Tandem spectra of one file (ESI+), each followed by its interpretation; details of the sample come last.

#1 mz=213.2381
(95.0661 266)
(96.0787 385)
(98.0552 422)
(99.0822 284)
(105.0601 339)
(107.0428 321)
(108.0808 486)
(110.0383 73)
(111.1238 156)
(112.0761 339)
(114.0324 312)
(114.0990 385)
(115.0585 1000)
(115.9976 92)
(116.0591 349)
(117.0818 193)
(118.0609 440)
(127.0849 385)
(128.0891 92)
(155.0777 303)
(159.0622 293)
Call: Not annotated. Elutes at 749 s.

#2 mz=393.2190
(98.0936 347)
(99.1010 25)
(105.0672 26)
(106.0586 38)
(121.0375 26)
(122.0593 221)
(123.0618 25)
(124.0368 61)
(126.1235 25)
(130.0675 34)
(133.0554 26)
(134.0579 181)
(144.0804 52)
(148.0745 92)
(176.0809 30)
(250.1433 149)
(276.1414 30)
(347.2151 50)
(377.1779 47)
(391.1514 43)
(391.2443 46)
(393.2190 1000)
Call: Fragments with one fitting formula: 144.0804 C10H10N+. Elutes at 765 s.

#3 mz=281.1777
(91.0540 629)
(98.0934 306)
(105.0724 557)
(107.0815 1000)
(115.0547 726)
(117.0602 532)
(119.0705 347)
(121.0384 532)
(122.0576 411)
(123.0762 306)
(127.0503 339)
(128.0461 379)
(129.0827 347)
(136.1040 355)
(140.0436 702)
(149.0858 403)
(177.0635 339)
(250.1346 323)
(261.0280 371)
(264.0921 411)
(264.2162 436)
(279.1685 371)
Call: Neutral losses: CH5N to 250.1346. Fragments with one fitting formula: 119.0705 C5H11O3+, 91.0540 C7H7+. Often a marker: 91.0540 (benzyl or tropylium); isomers are possible. Elutes at 748 s.

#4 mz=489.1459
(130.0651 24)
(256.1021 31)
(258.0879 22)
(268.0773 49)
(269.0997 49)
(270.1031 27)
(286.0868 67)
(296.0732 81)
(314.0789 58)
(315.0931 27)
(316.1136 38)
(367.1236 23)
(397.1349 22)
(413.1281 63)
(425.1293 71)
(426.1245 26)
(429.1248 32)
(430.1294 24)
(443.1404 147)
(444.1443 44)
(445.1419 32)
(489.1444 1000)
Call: Ranked ion formulas (unconfirmed): C18H25N4O12+, score 0.09. Fragments with one fitting formula: 130.0651 C9H8N+. Often a marker: 130.0651 (indole methylene); isomers are possible. Elutes at 756 s.

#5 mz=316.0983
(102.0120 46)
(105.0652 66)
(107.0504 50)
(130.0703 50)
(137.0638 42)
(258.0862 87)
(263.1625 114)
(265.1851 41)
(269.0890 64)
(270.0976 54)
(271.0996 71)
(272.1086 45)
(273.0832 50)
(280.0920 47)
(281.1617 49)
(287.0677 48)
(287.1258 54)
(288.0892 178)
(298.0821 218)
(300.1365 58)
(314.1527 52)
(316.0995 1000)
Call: Fragments with one fitting formula: 105.0652 C3H9N2O2+. Elutes at 764 s.

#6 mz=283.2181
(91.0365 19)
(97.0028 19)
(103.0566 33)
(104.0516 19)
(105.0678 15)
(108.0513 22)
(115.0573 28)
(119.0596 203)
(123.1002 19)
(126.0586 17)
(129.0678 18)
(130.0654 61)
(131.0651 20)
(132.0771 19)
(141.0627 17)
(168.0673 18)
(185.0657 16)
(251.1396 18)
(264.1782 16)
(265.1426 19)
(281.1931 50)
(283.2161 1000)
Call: Ion formula probably C19H27N2+. (p = 0.68). Elutes at 780 s.
Peaks:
- 119.0596 C7H7N2+
- 130.0654 C9H8N+
- 283.2161 C19H27N2+ (precursor)

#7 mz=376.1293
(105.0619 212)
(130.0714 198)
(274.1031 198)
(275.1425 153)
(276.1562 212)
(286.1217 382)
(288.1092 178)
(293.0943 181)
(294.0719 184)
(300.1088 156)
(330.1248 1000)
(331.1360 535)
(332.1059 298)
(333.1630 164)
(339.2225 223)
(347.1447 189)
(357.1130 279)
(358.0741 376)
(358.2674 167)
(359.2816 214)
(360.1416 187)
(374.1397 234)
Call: Unknown. Elutes at 755 s.

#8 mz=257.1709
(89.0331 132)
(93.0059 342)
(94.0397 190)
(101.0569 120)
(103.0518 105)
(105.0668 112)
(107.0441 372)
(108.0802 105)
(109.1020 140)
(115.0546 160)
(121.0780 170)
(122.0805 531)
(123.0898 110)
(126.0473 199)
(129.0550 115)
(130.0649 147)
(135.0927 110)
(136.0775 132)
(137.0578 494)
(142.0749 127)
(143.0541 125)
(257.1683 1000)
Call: Fragments with one fitting formula: 122.0805 C4H12NO3+. Elutes at 734 s.

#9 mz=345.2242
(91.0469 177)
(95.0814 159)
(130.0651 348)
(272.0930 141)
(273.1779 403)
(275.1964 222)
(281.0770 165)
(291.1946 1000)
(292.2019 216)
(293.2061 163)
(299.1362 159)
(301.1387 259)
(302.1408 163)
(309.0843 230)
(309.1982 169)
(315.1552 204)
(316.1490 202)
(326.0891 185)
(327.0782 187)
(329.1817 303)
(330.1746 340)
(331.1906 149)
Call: Fragments with one fitting formula: 130.0651 C9H8N+. Often a marker: 130.0651 (indole methylene); isomers are possible. Elutes at 731 s.

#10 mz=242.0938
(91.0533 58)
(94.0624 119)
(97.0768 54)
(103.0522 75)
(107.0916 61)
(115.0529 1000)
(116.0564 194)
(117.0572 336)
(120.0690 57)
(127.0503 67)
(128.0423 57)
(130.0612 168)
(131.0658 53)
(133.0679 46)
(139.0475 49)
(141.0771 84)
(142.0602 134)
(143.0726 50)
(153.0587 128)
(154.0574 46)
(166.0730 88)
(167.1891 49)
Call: Ranked ion formulas (unconfirmed): C13H12N3O2+, score 0.58. The first would be C13H11N3O2 as [M+H]+. If C13H12N3O2+: peaks explained: 142.0602 C5H8N3O2+, 127.0503 C5H7N2O2+, 115.0529 C9H7+, 91.0533 C7H7+. Elutes at 737 s.

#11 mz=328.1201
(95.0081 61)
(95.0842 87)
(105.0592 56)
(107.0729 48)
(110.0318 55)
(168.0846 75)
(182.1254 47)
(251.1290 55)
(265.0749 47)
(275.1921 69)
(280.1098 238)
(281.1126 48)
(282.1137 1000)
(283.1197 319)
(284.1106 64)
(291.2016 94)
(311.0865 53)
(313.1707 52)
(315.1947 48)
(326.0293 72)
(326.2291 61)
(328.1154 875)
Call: Ion formula probably C18H18NO5+. Elutes at 782 s.

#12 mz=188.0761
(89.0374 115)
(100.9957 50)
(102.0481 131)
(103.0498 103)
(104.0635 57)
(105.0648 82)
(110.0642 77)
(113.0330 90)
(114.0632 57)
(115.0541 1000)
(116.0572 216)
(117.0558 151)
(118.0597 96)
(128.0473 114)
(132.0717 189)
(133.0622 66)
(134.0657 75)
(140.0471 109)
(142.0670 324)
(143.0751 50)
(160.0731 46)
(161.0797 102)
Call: Fragments with one fitting formula: 113.0330 C4H5N2O2+, 105.0648 C3H9N2O2+. Elutes at 750 s.

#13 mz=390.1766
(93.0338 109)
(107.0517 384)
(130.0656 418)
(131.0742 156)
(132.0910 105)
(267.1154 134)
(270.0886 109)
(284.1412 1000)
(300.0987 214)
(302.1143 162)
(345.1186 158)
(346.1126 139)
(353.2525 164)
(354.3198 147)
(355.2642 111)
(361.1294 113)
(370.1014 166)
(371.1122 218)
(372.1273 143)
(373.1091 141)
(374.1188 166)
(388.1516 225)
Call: Fragments with one fitting formula: 130.0656 C9H8N+, 93.0338 C6H5O+. Often a marker: 130.0656 (indole methylene); isomers are possible. Elutes at 734 s.

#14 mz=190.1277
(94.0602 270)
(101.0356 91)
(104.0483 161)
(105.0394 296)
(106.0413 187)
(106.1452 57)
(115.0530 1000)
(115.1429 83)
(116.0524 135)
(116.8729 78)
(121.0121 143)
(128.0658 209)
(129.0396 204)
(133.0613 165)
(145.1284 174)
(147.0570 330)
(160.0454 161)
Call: No confident match or formula. Elutes at 767 s.

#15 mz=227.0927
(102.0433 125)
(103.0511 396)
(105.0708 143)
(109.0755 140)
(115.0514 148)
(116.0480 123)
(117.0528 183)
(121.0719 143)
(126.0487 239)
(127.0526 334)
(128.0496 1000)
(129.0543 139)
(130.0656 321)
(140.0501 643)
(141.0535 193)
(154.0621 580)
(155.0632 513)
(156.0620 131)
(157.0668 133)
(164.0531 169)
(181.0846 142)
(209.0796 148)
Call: Neutral losses: H2O to 209.0796, CH2O2 to 181.0846. Fragments with one fitting formula: 130.0656 C9H8N+, 128.0496 C9H6N+, 109.0755 C6H9N2+. Often a marker: 130.0656 (indole methylene); isomers are possible. Elutes at 740 s.

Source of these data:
Organism: Bacteria (unidentified marine isolate)
Instrument: micrOTOF-Q II
Study design: Marine bacteria isolates were grown in A1 liquid medium and extracted with ethyl acetate for molecular networking. Isolates are annotated with insecticidal and cytotoxic activity and origin.
Material: bacterial culture extract
Extract: ethyl acetate
Method: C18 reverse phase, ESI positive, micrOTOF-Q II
Medium: A1 liquid medium
Setting: cnidarian-associated
Insecticidal activity class: C
Data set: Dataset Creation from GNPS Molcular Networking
Keywords: Marine, Bacteria
